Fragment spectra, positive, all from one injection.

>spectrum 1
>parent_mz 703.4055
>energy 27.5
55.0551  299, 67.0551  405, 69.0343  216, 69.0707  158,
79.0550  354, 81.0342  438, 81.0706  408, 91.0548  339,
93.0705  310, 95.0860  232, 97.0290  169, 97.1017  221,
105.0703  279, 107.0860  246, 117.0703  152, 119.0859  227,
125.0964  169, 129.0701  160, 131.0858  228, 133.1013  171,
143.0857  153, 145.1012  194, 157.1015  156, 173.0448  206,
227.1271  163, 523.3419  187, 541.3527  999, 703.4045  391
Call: Precursor loses C6H10O5 to 541.3527, C6H12O6 to 523.3419. Formula candidates: C39H59O11+ (79% of fragment height). Top candidate: [M+H]+ of C39H58O11. If C39H59O11+: fragment formulas: 541.3527 C33H49O6+, 523.3419 C33H47O5+, 173.0448 C7H9O5+, 157.1015 C12H13+, 145.1012 C11H13+, 143.0857 C11H11+, 133.1013 C10H13+, 131.0858 C10H11+, 129.0701 C10H9+, 125.0964 C8H13O+, 119.0859 C9H11+, 117.0703 C9H9+, 107.0860 C8H11+, 105.0703 C8H9+, 97.1017 C7H13+, 97.0290 C5H5O2+, 95.0860 C7H11+, 93.0705 C7H9+, 91.0548 C7H7+, 81.0706 C6H9+, 81.0342 C5H5O+, 79.0550 C6H7+, 69.0707 C5H9+, 69.0343 C4H5O+, 67.0551 C5H7+, 55.0551 C4H7+.

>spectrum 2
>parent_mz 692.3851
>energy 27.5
55.0551  152 C4H7+, 57.0344  144 C3H5O+, 67.0551  275 C5H7+, 79.0549  274 C6H7+,
81.0342  885 C5H5O+, 81.0706  306 C6H9+, 83.0499  191 C5H7O+, 83.0862  296 C6H11+,
85.0291  362 C4H5O2+, 91.0549  440 C7H7+, 93.0704  207 C7H9+, 95.0497  327 C6H7O+,
105.0704  301 C8H9+, 111.0808  129 C7H11O+, 119.0859  268 C9H11+, 129.0701  163 C10H9+,
131.0858  171 C10H11+, 133.1015  168 C10H13+, 147.1169  194 C11H15+, 157.1015  205 C12H13+,
175.1120  229 C12H15O+, 193.1226  657 C12H17O2+, 211.1330  975 C12H19O3+, 267.1592  431 C15H23O4+,
285.1697  999 C15H25O5+, 459.2749  280, 477.2850  322, 495.2957  833 C27H43O8+ loss of C6H15NO6
Call: A weak lead: MGDG 24:4;O4, C33H54O14, [M+NH4]+. Estimated probability 0.56.

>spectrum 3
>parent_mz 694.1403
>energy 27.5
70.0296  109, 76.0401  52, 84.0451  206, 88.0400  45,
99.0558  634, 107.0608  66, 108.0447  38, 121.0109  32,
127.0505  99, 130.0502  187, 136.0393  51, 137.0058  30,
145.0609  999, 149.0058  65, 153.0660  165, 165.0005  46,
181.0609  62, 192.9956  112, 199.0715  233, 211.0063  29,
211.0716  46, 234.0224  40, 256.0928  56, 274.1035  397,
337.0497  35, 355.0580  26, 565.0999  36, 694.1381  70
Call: Low-mass fragments fit 153.0660 C7H9N2O2+, 145.0609 C5H9N2O3+, 130.0502 C5H8NO3+, 127.0505 C5H7N2O2+, 107.0608 C6H7N2+, 99.0558 C4H7N2O+, 84.0451 C4H6NO+. Often a marker: 84.0451 (glutamate or glutamine fragment); isomers are possible.

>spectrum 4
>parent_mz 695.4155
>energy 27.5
67.0551  51 C5H7+, 79.0549  48 C6H7+, 81.0706  74 C6H9+, 91.0548  65 C7H7+,
93.0705  73 C7H9+, 95.0861  41 C7H11+, 105.0704  106 C8H9+, 107.0860  45 C8H11+,
109.0652  72 C7H9O+, 109.1016  41 C8H13+, 119.0859  92 C9H11+, 121.1016  41 C9H13+,
123.0807  65 C8H11O+, 131.0857  56 C10H11+, 133.1012  49 C10H13+, 135.0807  57 C9H11O+,
143.0857  51 C11H11+, 145.1012  65 C11H13+, 147.0806  57 C10H11O+, 151.0755  49 C9H11O2+,
157.1014  54 C12H13+, 159.1170  48 C12H15+, 165.0912  88 C10H13O2+, 183.1171  55 C14H15+,
221.1533  92 C14H21O2+, 422.2812  72, 465.3004  999 C30H41O4+, 695.4165  104 C41H59O9+ precursor
Call: Tentative composition C41H59O9+. Estimated probability 0.54.

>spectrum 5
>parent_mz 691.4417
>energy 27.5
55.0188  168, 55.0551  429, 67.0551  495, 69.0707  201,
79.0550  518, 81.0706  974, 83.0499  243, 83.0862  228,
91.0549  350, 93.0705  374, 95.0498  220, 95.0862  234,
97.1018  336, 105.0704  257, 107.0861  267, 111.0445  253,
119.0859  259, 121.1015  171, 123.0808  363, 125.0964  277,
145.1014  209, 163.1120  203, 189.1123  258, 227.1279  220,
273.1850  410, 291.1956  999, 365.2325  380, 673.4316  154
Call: Precursor loses H2O to 673.4316. Low-mass fragments fit 163.1120 C11H15O+, 145.1014 C11H13+, 125.0964 C8H13O+, 123.0808 C8H11O+, 121.1015 C9H13+, 119.0859 C9H11+, 111.0445 C6H7O2+, 107.0861 C8H11+, 105.0704 C8H9+, 97.1018 C7H13+, 95.0862 C7H11+, 95.0498 C6H7O+, 93.0705 C7H9+, 91.0549 C7H7+, 83.0862 C6H11+, 83.0499 C5H7O+, 81.0706 C6H9+. Often a marker: 91.0549 (benzyl or tropylium); isomers are possible.

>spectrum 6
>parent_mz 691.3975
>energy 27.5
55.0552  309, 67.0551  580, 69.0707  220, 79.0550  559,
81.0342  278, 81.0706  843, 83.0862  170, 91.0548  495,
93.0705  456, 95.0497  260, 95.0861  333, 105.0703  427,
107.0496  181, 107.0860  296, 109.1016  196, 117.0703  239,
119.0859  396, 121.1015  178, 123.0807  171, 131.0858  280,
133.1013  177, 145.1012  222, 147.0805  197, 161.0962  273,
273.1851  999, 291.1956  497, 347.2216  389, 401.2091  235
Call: Low-mass fragments fit 145.1012 C11H13+, 133.1013 C10H13+, 131.0858 C10H11+, 123.0807 C8H11O+, 121.1015 C9H13+, 119.0859 C9H11+, 117.0703 C9H9+, 109.1016 C8H13+, 107.0860 C8H11+, 107.0496 C7H7O+, 105.0703 C8H9+, 95.0861 C7H11+, 95.0497 C6H7O+, 93.0705 C7H9+, 91.0548 C7H7+, 83.0862 C6H11+, 81.0706 C6H9+, 81.0342 C5H5O+. Often a marker: 91.0548 (benzyl or tropylium); isomers are possible.

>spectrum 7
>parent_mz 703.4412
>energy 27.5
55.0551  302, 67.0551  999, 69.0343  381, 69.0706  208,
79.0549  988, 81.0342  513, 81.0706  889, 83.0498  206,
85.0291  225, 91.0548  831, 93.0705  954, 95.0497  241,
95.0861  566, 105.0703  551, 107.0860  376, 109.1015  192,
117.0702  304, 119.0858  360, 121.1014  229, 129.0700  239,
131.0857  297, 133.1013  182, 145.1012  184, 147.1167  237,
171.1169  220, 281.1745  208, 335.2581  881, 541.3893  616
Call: Precursor loses C6H10O5 to 541.3893. Low-mass fragments fit 171.1169 C13H15+, 147.1167 C11H15+, 145.1012 C11H13+, 133.1013 C10H13+, 131.0857 C10H11+, 129.0700 C10H9+, 121.1014 C9H13+, 119.0858 C9H11+, 117.0702 C9H9+, 109.1015 C8H13+, 107.0860 C8H11+, 105.0703 C8H9+, 95.0861 C7H11+, 95.0497 C6H7O+, 93.0705 C7H9+, 91.0548 C7H7+, 85.0291 C4H5O2+, 83.0498 C5H7O+, 81.0706 C6H9+, 81.0342 C5H5O+, 79.0549 C6H7+. Often a marker: 91.0548 (benzyl or tropylium); isomers are possible.

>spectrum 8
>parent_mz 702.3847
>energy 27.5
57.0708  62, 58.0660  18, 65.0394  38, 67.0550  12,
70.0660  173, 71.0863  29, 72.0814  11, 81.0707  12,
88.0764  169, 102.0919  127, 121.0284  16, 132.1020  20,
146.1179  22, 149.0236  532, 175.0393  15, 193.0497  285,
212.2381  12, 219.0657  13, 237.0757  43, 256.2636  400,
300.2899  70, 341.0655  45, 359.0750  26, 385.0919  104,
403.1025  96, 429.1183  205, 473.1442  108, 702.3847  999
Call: Formula candidates: C38H56NO11+ (82% of fragment height). If C38H56NO11+: main product ions: 473.1442 C24H25O10+, 429.1183 C22H21O9+, 403.1025 C20H19O9+, 385.0919 C20H17O8+, 341.0655 C18H13O7+, 300.2899 C18H38NO2+, 256.2636 C16H34NO+, 237.0757 C12H13O5+, 193.0497 C10H9O4+, 149.0236 C8H5O3+, 146.1179 C7H16NO2+, 102.0919 C5H12NO+, 88.0764 C4H10NO+, 71.0863 C5H11+, 70.0660 C4H8N+, 65.0394 C5H5+, 57.0708 C4H9+.

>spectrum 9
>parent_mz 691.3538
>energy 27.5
55.0551  49 C4H7+, 61.0293  59 C2H5O2+, 67.0551  121 C5H7+, 69.0708  63 C5H9+,
79.0549  100 C6H7+, 81.0706  157 C6H9+, 83.0863  48 C6H11+, 85.0290  60 C4H5O2+,
91.0549  94 C7H7+, 93.0705  128 C7H9+, 95.0862  100 C7H11+, 97.0288  55 C5H5O2+,
105.0704  111 C8H9+, 107.0859  74 C8H11+, 109.0651  69 C7H9O+, 119.0858  85 C9H11+,
121.0651  46 C8H9O+, 121.1016  53 C9H13+, 131.0859  74 C10H11+, 133.1013  95 C10H13+,
145.1013  71 C11H13+, 147.1170  73 C11H15+, 163.1120  51 C11H15O+, 257.1902  48 C18H25O+,
275.2009  327 C18H27O2+, 293.2113  55 C18H29O3+, 349.2375  999 C21H33O4+, 367.2481  78 C21H35O5+
Call: C33H55O15+; most likely C33H54O15 as [M+H]+. No structure assigned. Estimated probability 0.84.

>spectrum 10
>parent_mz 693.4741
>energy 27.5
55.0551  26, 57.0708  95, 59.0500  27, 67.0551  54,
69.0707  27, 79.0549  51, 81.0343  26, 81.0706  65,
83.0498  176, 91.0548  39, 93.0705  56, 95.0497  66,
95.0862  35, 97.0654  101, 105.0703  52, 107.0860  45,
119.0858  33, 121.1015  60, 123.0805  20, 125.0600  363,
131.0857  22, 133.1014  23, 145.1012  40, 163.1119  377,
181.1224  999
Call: Low-mass fragments fit 163.1119 C11H15O+, 125.0600 C7H9O2+, 121.1015 C9H13+, 105.0703 C8H9+, 97.0654 C6H9O+, 95.0497 C6H7O+, 93.0705 C7H9+, 83.0498 C5H7O+, 81.0706 C6H9+, 79.0549 C6H7+. Formula candidates: C43H65O7+ (86% of fragment height).

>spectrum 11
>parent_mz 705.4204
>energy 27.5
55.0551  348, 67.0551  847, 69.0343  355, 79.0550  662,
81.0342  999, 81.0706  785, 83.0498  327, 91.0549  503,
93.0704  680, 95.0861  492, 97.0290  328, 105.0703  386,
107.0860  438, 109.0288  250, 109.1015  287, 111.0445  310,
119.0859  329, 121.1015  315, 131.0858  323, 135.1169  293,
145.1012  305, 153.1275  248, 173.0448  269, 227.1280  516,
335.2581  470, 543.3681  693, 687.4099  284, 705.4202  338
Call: Precursor loses H2O to 687.4099, C6H10O5 to 543.3681. Low-mass fragments fit 173.0448 C7H9O5+, 153.1275 C10H17O+, 145.1012 C11H13+, 135.1169 C10H15+, 131.0858 C10H11+, 121.1015 C9H13+, 119.0859 C9H11+, 111.0445 C6H7O2+, 109.1015 C8H13+, 109.0288 C6H5O2+, 107.0860 C8H11+, 105.0703 C8H9+, 97.0290 C5H5O2+, 95.0861 C7H11+, 93.0704 C7H9+, 91.0549 C7H7+, 83.0498 C5H7O+, 81.0706 C6H9+, 81.0342 C5H5O+. Often a marker: 91.0549 (benzyl or tropylium); isomers are possible.

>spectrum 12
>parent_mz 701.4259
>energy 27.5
55.0551  405 C4H7+, 67.0551  838 C5H7+, 69.0343  451 C4H5O+, 79.0550  699 C6H7+,
81.0342  659 C5H5O+, 81.0706  658 C6H9+, 85.0291  270 C4H5O2+, 91.0548  830 C7H7+,
93.0704  693 C7H9+, 95.0861  503 C7H11+, 97.0290  344 C5H5O2+, 105.0703  613 C8H9+,
107.0860  339 C8H11+, 117.0703  298 C9H9+, 119.0859  456 C9H11+, 129.0700  338 C10H9+,
131.0858  383 C10H11+, 133.1014  276 C10H13+, 143.0856  346 C11H11+, 145.1012  348 C11H13+,
155.0855  296 C12H11+, 157.1015  288 C12H13+, 159.1171  254 C12H15+, 169.1013  262 C13H13+,
171.1170  303 C13H15+, 173.0446  306 C7H9O5+, 539.3735  999 C34H51O5+ loss of C6H10O5, 701.4256  814 C40H61O10+ precursor
Call: Tentative composition C40H61O10+. Estimated probability 0.80.

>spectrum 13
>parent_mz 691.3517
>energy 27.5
55.0551  76 C4H7+, 67.0551  148 C5H7+, 69.0707  97 C5H9+, 79.0549  150 C6H7+,
81.0342  102 C5H5O+, 81.0705  192 C6H9+, 83.0498  74 C5H7O+, 83.0861  99 C6H11+,
85.0291  103 C4H5O2+, 91.0548  160 C7H7+, 93.0704  181 C7H9+, 95.0861  122 C7H11+,
97.0289  80 C5H5O2+, 105.0703  176 C8H9+, 107.0860  126 C8H11+, 109.1016  69 C8H13+,
119.0858  132 C9H11+, 121.1015  80 C9H13+, 131.0857  116 C10H11+, 133.1014  133 C10H13+,
145.1012  117 C11H13+, 147.1168  104 C11H15+, 163.1120  75 C11H15O+, 257.1899  76 C18H25O+,
275.2006  537 C18H27O2+, 349.2373  999 C21H33O4+, 367.2478  322 C21H35O5+, 494.2827  150
Call: C33H55O15+; most likely C33H54O15 as [M+H]+. No structure assigned. Estimated probability 0.83.

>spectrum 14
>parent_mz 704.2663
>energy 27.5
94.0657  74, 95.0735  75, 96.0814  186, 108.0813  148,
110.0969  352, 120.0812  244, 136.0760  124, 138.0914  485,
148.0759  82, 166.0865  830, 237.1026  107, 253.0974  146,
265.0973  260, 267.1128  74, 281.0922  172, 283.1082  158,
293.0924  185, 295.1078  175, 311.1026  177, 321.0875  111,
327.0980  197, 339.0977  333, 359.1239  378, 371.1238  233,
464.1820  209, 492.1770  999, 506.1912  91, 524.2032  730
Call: Precursor loses C6H12O6 to 524.2032. Low-mass fragments fit 138.0914 C8H12NO+, 136.0760 C8H10NO+, 120.0812 C8H10N+, 110.0969 C7H12N+, 108.0813 C7H10N+, 96.0814 C6H10N+, 94.0657 C6H8N+. Often a marker: 120.0812 (phenylalanine immonium); isomers are possible.

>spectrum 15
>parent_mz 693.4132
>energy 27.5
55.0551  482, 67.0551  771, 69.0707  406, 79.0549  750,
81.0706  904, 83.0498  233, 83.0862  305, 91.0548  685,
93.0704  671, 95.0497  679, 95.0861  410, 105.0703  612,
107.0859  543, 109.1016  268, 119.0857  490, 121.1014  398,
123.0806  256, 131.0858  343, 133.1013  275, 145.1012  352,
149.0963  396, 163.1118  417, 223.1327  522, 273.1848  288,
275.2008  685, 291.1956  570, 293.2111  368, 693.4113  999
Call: Low-mass fragments fit 163.1118 C11H15O+, 149.0963 C10H13O+, 145.1012 C11H13+, 133.1013 C10H13+, 131.0858 C10H11+, 123.0806 C8H11O+, 121.1014 C9H13+, 119.0857 C9H11+, 109.1016 C8H13+, 107.0859 C8H11+, 105.0703 C8H9+, 95.0861 C7H11+, 95.0497 C6H7O+, 93.0704 C7H9+, 91.0548 C7H7+, 83.0862 C6H11+, 83.0498 C5H7O+, 81.0706 C6H9+, 79.0549 C6H7+. Often a marker: 91.0548 (benzyl or tropylium); isomers are possible.

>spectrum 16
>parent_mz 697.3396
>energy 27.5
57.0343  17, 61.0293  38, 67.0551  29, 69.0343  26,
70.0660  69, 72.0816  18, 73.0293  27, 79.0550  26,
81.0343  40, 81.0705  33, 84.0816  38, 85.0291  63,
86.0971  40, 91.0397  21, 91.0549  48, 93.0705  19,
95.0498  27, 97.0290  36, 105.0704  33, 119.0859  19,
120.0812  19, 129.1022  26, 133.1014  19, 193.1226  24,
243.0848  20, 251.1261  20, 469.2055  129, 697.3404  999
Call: Low-mass fragments fit 133.1014 C10H13+, 129.1022 C6H13N2O+, 120.0812 C8H10N+, 119.0859 C9H11+, 105.0704 C8H9+, 97.0290 C5H5O2+, 95.0498 C6H7O+, 93.0705 C7H9+, 91.0549 C7H7+, 91.0397 C3H7O3+, 86.0971 C5H12N+, 85.0291 C4H5O2+, 81.0705 C6H9+. Often a marker: 91.0549 (benzyl or tropylium), 86.0971 (leucine or isoleucine immonium); isomers are possible.

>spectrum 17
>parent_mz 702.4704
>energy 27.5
60.0817  64 C3H10N+, 71.0738  35, 86.0971  315 C5H12N+, 98.9847  32,
104.1075  27, 125.0001  202 C2H6O4P+, 184.0735  999 C5H15NO4P+, 702.4708  90 C37H69NO9P+ precursor
Call: Tentative composition C37H69NO9P+.

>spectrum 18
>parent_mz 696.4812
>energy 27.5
60.0817  56 C3H10N+, 71.0737  26, 86.0971  261 C5H12N+, 98.9847  22,
125.0002  161 C2H6O4P+, 184.0735  999 C5H15NO4P+, 664.4553  144 C34H67NO9P+ loss of CH4O
Call: A weak lead: PC 27:0;O2, C35H70NO10P, [M+H]+. Estimated probability 0.78.

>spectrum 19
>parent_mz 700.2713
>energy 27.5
94.0656  62 C6H8N+, 96.0813  139 C6H10N+, 108.0812  101 C7H10N+, 110.0968  221 C7H12N+,
120.0811  173 C8H10N+, 136.0758  82 C8H10NO+, 138.0914  334 C8H12NO+, 148.0756  55 C9H10NO+,
166.0864  603 C9H12NO2+, 172.0394  249 C10H6NO2+, 190.0499  118 C10H8NO3+, 204.0656  111 C11H10NO3+,
237.1022  90 C15H13N2O+, 251.1180  67 C16H15N2O+, 253.0975  56 C15H13N2O2+, 265.0974  163 C16H13N2O2+,
279.1129  74 C17H15N2O2+, 293.0921  158 C17H13N2O3+, 297.1232  60 C17H17N2O3+, 325.1183  176 C18H17N2O4+,
335.1031  85 C19H15N2O4+, 341.1132  143 C18H17N2O5+, 353.1134  130 C19H17N2O5+, 373.1393  129 C19H21N2O6+,
385.1391  68 C20H21N2O6+, 488.1833  58 C27H26N3O6+, 506.1924  999 C27H28N3O7+ loss of C7H14O6, 538.2187  320 C28H32N3O8+ loss of C6H10O5
Call: Tentative composition C34H42N3O13+. Estimated probability 0.67.

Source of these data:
Study organism: Begonia cucullata
Instrument: Q Exactive
Study: Reference metabolome of Begonia cucullata, several tissues, redundant spectra removed
